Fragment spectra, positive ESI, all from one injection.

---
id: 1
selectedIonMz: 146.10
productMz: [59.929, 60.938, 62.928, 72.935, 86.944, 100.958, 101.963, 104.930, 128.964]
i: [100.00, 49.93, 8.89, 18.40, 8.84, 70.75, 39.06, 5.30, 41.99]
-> Likely inorganic or metal-containing ion. Confidence 0.80. Retention time: 911 s.

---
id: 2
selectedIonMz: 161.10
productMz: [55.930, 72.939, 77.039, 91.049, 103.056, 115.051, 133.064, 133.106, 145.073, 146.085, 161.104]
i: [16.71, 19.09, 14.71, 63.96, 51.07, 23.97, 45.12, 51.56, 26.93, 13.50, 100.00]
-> No formula scored well. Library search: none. Retention time: 911 s.

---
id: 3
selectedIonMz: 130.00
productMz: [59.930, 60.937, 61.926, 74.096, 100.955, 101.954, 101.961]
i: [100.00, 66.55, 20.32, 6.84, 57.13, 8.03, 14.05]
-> Likely inorganic or metal-containing ion. Confidence 0.80. Retention time: 912 s.

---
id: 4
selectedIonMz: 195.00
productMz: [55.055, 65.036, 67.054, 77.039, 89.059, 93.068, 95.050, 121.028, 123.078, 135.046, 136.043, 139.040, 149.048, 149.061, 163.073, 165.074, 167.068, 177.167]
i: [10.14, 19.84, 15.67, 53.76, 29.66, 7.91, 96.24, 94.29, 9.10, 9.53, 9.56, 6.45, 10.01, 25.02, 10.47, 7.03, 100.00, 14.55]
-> No formula scored well. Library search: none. Retention time: 912 s.

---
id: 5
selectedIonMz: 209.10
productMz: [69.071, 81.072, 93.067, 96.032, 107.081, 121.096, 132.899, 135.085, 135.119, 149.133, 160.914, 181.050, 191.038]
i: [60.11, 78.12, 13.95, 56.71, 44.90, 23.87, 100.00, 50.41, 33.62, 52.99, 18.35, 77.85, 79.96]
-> Likely inorganic or metal-containing ion. This scan alone may not settle the call. Confidence 0.78. Retention time: 912 s.

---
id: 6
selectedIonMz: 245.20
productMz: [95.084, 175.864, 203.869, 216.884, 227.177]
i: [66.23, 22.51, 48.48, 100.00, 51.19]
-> Likely inorganic or metal-containing ion. This scan alone may not settle the call. Confidence 0.78. Retention time: 912 s.

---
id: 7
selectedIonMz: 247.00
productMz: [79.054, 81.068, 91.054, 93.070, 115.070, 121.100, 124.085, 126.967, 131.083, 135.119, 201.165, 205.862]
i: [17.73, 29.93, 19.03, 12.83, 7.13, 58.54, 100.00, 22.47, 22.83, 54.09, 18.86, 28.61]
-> Likely inorganic or metal-containing ion. This scan alone may not settle the call. Confidence 0.78. Retention time: 912 s.

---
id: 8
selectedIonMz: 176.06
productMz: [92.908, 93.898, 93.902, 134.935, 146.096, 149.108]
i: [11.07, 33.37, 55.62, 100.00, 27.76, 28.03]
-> No formula scored well. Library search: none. Retention time: 913 s.

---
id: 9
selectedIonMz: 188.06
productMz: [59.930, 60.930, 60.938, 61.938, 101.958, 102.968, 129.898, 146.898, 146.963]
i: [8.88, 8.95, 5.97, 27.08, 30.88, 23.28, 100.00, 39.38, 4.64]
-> Likely inorganic or metal-containing ion. Confidence 0.80. Retention time: 913 s.

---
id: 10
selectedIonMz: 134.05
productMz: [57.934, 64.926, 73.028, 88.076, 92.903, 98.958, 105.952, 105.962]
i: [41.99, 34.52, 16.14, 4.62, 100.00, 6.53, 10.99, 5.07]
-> Likely inorganic or metal-containing ion. Confidence 0.80. Retention time: 913 s.

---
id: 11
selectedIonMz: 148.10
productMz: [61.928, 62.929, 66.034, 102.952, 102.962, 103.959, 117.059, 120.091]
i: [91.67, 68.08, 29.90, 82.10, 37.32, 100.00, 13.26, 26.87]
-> Likely inorganic or metal-containing ion. This scan alone may not settle the call. Confidence 0.78. Retention time: 913 s.

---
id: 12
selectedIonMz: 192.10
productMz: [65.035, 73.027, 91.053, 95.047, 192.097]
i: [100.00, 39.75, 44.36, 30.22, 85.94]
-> Likely inorganic or metal-containing ion. This scan alone may not settle the call. Confidence 0.78. Retention time: 913 s.

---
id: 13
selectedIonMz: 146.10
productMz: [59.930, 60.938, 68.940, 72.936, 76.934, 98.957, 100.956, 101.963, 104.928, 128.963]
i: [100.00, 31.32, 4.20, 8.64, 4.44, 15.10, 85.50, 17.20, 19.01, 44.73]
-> Likely inorganic or metal-containing ion. Confidence 0.80. Retention time: 913 s.

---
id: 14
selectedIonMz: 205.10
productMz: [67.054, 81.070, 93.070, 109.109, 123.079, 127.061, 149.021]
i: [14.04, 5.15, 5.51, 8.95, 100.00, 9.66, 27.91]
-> No formula scored well. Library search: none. Retention time: 914 s.

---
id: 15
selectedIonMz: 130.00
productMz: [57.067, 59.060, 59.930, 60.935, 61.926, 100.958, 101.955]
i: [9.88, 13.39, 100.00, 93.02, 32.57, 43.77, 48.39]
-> Likely inorganic or metal-containing ion. Confidence 0.80. Retention time: 914 s.

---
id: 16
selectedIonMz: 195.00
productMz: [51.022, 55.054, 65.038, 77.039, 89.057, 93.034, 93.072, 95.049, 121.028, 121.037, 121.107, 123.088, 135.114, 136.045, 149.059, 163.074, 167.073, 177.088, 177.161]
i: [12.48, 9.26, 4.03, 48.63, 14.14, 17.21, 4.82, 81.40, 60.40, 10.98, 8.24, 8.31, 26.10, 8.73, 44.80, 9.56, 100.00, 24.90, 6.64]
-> No formula scored well. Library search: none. Retention time: 914 s.

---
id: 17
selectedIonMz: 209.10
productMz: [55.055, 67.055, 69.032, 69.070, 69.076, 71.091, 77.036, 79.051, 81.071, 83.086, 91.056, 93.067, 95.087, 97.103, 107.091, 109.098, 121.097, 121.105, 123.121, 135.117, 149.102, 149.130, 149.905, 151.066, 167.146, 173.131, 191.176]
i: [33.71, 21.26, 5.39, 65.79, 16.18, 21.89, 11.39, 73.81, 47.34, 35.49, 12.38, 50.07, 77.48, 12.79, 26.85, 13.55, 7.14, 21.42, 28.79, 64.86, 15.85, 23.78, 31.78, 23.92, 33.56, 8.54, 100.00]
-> Likely inorganic or metal-containing ion. This scan alone may not settle the call. Confidence 0.78. Retention time: 914 s.

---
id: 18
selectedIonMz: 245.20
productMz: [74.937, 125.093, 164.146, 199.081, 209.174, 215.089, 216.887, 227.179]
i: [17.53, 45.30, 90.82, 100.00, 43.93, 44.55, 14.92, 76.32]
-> Likely inorganic or metal-containing ion. This scan alone may not settle the call. Confidence 0.78. Retention time: 915 s.

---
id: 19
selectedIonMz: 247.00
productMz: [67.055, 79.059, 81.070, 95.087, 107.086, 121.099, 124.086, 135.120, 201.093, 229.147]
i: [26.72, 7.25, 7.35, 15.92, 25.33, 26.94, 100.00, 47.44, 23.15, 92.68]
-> Likely inorganic or metal-containing ion. This scan alone may not settle the call. Confidence 0.78. Retention time: 915 s.

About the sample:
Species: Mus musculus
Mass spectrometer: ABI Sciex 5600 TripleTOF
Study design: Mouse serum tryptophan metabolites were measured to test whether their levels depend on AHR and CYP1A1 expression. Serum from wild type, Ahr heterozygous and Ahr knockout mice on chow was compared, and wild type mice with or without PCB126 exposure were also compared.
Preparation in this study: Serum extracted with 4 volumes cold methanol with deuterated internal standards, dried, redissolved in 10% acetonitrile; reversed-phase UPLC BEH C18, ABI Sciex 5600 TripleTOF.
Run details: material: serum; treatment: untreated control; genotype: wild type; chromatography: Reversed phase; ACQUITY UPLC BEH C18 (100 x 2.1mm,1.7um)
Project: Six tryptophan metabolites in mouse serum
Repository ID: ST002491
